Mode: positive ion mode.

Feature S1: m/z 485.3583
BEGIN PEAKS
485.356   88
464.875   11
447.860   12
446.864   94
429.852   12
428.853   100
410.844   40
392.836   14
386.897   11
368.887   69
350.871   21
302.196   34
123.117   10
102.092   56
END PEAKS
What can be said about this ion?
By mass alone: 123.117 C9H15+, 102.092 C5H12NO+. Formula: undetermined. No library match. Retention 102 s.

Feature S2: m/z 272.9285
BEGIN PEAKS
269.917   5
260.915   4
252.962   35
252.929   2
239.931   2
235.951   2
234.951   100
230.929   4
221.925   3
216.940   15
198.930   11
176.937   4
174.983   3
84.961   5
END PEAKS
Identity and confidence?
Reads as inorganic or metal-containing ion. Retention 104 s.

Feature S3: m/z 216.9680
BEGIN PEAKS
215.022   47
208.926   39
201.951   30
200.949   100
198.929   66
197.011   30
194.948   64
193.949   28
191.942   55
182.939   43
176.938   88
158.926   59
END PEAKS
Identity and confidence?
Reads as inorganic or metal-containing ion. Retention 104 s.

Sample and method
Organism or sample type: Mus musculus
Mass spectrometer: impact
Preparation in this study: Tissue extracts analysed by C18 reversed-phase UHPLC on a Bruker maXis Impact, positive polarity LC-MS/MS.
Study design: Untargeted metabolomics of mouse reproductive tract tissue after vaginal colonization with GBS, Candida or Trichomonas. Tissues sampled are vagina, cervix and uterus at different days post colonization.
Method: C18 RP-UHPLC positive maXis Impact
Treatment: GBS colonization
Material: uterus
